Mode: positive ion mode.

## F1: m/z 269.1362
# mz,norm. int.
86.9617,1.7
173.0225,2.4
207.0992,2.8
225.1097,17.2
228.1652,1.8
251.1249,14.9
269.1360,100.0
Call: Tentative composition C12H22NaO5+. Estimated probability 0.67. Observed at 1.4 min.
Assigned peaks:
- 207.0992 = C10H16NaO3+
- 225.1097 = C10H18NaO4+
- 251.1249 = C12H20NaO4+
- 269.1360 = precursor

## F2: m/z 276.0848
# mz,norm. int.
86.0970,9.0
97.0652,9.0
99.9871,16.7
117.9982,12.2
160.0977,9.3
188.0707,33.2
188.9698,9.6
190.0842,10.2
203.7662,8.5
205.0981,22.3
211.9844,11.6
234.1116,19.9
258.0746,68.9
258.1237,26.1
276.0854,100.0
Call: Tentative composition C12H15NNaO5+. Observed at 1.8 min.

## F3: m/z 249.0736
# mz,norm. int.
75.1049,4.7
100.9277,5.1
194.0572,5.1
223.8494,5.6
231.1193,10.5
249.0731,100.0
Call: The ion is C11H14NaO5+. This ion alone may not settle the call. Observed at 2.0 min.

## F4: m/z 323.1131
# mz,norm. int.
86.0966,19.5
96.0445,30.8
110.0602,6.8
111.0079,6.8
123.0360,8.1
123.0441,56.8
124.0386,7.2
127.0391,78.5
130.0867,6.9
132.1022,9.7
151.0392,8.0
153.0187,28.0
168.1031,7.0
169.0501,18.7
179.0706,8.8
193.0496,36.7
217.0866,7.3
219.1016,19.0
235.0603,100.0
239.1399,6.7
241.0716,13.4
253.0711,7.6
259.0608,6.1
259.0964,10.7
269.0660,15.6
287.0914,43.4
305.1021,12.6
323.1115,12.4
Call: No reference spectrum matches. Formula: undetermined. Neutral losses: H2O to 305.1021, 2 H2O to 287.0914, CH2O2 + H2O to 259.0964. Fragments with one fitting formula: 132.1022 C6H14NO2+, 130.0867 C6H12NO2+, 127.0391 C6H7O3+, 123.0441 C7H7O2+, 111.0079 C5H3O3+, 110.0602 C6H8NO+, 96.0445 C5H6NO+, 86.0966 C5H12N+. Possible markers: 86.0966 (leucine or isoleucine immonium). Observed at 2.4 min.

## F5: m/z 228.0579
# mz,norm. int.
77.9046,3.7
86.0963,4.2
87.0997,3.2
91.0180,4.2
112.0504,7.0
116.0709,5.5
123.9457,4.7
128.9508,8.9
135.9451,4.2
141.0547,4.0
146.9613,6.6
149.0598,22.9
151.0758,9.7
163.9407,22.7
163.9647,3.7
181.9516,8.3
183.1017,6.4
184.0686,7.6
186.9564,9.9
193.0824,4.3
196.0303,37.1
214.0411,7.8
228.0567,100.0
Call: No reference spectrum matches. Formula: undetermined. Neutral losses: CO2 to 184.0686. Fragments with one fitting formula: 151.0758 C9H11O2+, 112.0504 C4H6N3O+. Observed at 2.9 min.

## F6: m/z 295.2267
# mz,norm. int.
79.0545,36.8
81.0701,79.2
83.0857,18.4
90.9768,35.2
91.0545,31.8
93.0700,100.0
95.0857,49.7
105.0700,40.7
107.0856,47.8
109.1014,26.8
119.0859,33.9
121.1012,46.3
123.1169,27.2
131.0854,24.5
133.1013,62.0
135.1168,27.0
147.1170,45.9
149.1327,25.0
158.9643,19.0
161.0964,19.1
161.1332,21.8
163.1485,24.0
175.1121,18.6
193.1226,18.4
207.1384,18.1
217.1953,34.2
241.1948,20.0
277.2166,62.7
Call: The ion is C18H31O3+. A better scan would help confirm this. Estimated probability 0.98. Observed at 4.5 min.
Assigned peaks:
- 79.0545 = C6H7+
- 81.0701 = C6H9+
- 83.0857 = C6H11+
- 91.0545 = C7H7+
- 93.0700 = C7H9+
- 95.0857 = C7H11+
- 105.0700 = C8H9+
- 107.0856 = C8H11+
- 109.1014 = C8H13+
- 119.0859 = C9H11+
- 121.1012 = C9H13+
- 123.1169 = C9H15+
- 131.0854 = C10H11+
- 133.1013 = C10H13+
- 135.1168 = C10H15+
- 147.1170 = C11H15+
- 149.1327 = C11H17+
- 161.0964 = C11H13O+
- 161.1332 = C12H17+
- 163.1485 = C12H19+
- 193.1226 = C12H17O2+
- 207.1384 = C13H19O2+
- 217.1953 = C16H25+
- 241.1948 = C18H25+
- 277.2166 = C18H29O2+

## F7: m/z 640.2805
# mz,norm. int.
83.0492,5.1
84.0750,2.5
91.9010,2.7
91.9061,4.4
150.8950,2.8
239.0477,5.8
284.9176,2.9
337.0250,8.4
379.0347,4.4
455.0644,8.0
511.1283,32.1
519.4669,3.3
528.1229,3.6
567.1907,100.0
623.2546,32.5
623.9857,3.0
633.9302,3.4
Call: Tentative composition C32H42N5O7S+. Estimated probability 0.54. Observed at 5.4 min.
Assigned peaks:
- 83.0492 = C5H7O+
- 379.0347 = C14H11N4O7S+
- 455.0644 = C20H15N4O7S+
- 511.1283 = C24H23N4O7S+
- 567.1907 = C28H31N4O7S+
- 623.2546 = C32H39N4O7S+

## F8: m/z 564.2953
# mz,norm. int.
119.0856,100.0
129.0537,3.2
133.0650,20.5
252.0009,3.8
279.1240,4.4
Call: Tentative composition C33H42NO7+. Estimated probability 0.60. Observed at 5.5 min.
Assigned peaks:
- 119.0856 = C9H11+
- 133.0650 = C9H9O+
- 279.1240 = C15H19O5+

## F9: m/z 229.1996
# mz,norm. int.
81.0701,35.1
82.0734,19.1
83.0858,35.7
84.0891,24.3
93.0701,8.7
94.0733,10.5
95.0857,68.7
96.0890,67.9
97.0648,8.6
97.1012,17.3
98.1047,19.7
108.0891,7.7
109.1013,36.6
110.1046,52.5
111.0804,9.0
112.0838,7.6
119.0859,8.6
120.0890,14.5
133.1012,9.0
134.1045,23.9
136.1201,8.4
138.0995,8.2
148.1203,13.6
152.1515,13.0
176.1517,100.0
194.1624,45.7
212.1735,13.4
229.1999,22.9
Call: The ion is C13H26NO2+. What was isolated is the M+1 isotope of that ion. Observed at 5.8 min.

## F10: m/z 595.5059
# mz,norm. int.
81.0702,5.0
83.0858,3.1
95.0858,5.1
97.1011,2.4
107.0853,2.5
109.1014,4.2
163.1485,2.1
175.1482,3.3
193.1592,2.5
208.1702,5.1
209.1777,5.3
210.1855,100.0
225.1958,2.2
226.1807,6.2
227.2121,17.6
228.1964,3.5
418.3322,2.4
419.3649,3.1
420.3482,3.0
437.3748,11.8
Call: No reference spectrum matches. Candidate ion formulas, none certain: C35H67N2O5+ (97% of fragment height). Under C35H67N2O5+: main product ions: 437.3748 C26H49N2O3+, 227.2121 C13H27N2O+, 226.1807 C13H24NO2+, 210.1855 C13H24NO+, 208.1702 C13H22NO+, 109.1014 C8H13+, 95.0858 C7H11+, 81.0702 C6H9+. Observed at 5.9 min.

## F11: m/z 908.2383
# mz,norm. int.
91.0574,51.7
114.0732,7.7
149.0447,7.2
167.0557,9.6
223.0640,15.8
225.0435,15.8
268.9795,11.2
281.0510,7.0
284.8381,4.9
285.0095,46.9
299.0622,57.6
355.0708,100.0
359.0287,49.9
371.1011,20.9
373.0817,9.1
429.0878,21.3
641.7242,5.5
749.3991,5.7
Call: Reads as siloxane background ion. Estimated probability 0.95. Observed at 7.0 min.

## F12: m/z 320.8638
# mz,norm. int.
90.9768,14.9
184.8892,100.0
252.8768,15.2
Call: Reads as inorganic or metal-containing ion. Estimated probability 0.80. Observed at 7.7 min.

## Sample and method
Species: Bacillus subtilis
MS platform: Q Exactive
Study: Bacillus-Fungus interaction IV
